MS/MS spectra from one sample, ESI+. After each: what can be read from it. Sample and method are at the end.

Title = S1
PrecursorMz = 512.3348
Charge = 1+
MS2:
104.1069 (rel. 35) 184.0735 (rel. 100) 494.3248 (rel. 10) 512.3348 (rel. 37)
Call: A weak lead: LPC 16:0;O, C24H50NO8P, [M+H]+. (p = 0.99). Retention 3.6 min.
Assigned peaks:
- 512.3348 C24H51NO8P+ (precursor)
- 494.3248 C24H49NO7P+ (loss of H2O)
- 184.0735 C5H15NO4P+
- 104.1069 C5H14NO+

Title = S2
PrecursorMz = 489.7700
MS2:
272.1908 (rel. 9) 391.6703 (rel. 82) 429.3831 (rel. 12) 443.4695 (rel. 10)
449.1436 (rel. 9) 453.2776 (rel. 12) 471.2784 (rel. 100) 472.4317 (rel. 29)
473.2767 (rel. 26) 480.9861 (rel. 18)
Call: Reads as inorganic or metal-containing ion. This scan alone may not settle the call. (p = 0.78). Retention 3.5 min.

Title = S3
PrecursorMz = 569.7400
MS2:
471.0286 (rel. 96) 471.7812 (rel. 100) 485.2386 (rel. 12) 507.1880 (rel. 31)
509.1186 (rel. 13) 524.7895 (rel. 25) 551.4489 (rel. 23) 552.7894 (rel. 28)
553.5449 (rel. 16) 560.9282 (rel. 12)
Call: Reads as inorganic or metal-containing ion. This scan alone may not settle the call. (p = 0.78). Retention 3.7 min.

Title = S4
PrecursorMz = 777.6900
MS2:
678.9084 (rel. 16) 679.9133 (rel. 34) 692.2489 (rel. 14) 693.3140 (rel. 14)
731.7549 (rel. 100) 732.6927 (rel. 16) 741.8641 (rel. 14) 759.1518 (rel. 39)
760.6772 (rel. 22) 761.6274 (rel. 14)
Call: Ion formula probably C47H94NaO6+. This scan alone may not settle the call. Much of the strong signal is not assigned to this ion. Retention 3.2 min.

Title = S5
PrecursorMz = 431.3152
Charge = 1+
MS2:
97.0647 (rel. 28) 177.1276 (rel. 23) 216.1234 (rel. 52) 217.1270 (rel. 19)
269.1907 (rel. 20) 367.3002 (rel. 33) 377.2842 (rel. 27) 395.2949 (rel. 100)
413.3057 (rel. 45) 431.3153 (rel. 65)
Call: [M+H]+ of C27H42O4, probably CC(CCCC(C)C1CCC2C3C(O)CC4=CC(=O)CCC4(C)C3CCC12C)C(=O)O. Likely class: Steroids and steroid derivatives. (p = 0.85). Retention 3.9 min.
Assigned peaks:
- 431.3153 C27H43O4+ (precursor)
- 413.3057 C27H41O3+ (loss of H2O)
- 395.2949 C27H39O2+ (loss of 2 H2O)
- 377.2842 C27H37O+ (loss of 3 H2O)
- 367.3002 C26H39O+ (loss of CH2O2 + H2O)
- 269.1907 C19H25O+ (loss of C8H18O3)
- 177.1276 C12H17O+
- 97.0647 C6H9O+
Structure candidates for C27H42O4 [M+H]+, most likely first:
- CC(CCCC(C)C1CCC2C3C(O)CC4=CC(=O)CCC4(C)C3CCC12C)C(=O)O 0.85
- CC(CCCC(C)C1C(O)CC2C3CC=C4CC(=O)CCC4(C)C3CCC21C)C(=O)O 0.03
- other 0.12

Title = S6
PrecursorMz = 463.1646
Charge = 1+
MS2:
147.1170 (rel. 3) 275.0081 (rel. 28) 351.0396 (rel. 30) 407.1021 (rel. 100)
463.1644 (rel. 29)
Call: Mass differences fit C4H8 to 407.1021. Formula candidates: C20H33O8P2+ (score 0.16, explains 96%). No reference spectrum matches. Retention 4.4 min.

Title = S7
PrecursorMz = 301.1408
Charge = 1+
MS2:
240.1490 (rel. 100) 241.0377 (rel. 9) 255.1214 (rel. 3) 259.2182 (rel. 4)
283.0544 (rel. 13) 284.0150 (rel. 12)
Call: Ion formula probably C16H22NaO4+. This scan alone may not settle the call. (p = 0.70). Retention 3.0 min.
Assigned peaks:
- 240.1490 C15H21NaO+•

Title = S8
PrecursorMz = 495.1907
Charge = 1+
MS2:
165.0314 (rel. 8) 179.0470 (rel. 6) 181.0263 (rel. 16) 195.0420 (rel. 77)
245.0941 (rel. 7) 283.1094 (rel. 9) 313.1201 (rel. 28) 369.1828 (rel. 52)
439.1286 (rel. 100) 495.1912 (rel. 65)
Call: Mass differences fit C4H8 to 439.1286. Formula candidates: C21H37O9P2+ (score 0.78, explains 100%). The first would be C21H36O9P2 as [M+H]+. If C21H37O9P2+: fragment formulas: 439.1286 C17H29O9P2+, 369.1828 C19H30O5P+, 313.1201 C15H22O5P+, 283.1094 C14H20O4P+, 245.0941 C11H18O4P+, 195.0420 C6H12O5P+, 181.0263 C5H10O5P+, 179.0470 C6H12O4P+, 165.0314 C5H10O4P+. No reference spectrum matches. Retention 4.4 min.

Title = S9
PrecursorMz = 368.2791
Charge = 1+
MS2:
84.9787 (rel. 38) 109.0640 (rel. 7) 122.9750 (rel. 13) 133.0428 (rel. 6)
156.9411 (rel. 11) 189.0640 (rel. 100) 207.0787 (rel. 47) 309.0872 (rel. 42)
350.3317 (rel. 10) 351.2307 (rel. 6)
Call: Ion formula probably C21H38NO4+. Much of the strong signal is not assigned to this ion. Retention 4.2 min.

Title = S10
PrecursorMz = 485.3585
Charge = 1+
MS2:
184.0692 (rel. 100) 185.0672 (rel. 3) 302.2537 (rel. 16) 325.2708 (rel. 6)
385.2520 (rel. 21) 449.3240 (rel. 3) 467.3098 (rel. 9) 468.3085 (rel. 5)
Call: Ion C26H49N2O6+, likely [M+H]+ of C26H48N2O6; structure open. This scan alone may not settle the call. (p = 0.88). Retention 3.5 min.
Structure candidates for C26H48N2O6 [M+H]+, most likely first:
- CC1(C)CC(OC(=O)CCC(=O)OC2CC(C)(C)N(CCO)C(C)(C)C2)CC(C)(C)N1CCO 0.40
- CCON1C(C)(C)CC(OC(=O)CCC(=O)OC2CC(C)(C)N(OCC)C(C)(C)C2)CC1(C)C 0.04
- other 0.56

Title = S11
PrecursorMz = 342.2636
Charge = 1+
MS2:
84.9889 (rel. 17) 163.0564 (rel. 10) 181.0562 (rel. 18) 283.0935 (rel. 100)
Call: Ion formula probably C19H36NO4+. This scan alone may not settle the call. Much of the strong signal is not assigned to this ion. Retention 3.8 min.

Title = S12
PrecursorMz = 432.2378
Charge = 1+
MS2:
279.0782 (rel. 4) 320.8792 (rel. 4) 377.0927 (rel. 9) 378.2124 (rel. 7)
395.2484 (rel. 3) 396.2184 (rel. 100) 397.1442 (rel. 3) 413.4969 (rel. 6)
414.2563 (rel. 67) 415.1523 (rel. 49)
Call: Ion formula probably C24H34NO6+. Much of the strong signal is not assigned to this ion. Retention 4.2 min.

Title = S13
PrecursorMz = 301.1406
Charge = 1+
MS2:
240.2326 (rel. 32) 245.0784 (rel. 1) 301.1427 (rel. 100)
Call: Ion formula C16H22NaO4+; adduct and structure open. This ion alone may not settle the call. Retention 4.1 min.

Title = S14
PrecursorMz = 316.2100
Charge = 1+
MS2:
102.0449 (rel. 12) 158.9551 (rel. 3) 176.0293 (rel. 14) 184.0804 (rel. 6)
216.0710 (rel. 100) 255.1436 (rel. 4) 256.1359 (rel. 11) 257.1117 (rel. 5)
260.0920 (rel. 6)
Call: Ion formula C16H30NO5+; adduct and structure open. This scan alone may not settle the call. Much of the strong signal is not assigned to this ion. Retention 3.1 min.

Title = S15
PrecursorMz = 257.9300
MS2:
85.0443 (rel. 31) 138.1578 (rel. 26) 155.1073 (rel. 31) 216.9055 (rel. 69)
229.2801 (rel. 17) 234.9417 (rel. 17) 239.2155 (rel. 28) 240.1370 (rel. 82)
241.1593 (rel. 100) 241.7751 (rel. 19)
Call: Formula: undetermined. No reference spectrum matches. Retention 3.5 min.

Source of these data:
Source: Homo sapiens
Instrument: LTQ Velos ETD
Method: LC-MS/MS lipidomics, positive mode
Clinical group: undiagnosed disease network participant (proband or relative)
Material: blood plasma
Dataset: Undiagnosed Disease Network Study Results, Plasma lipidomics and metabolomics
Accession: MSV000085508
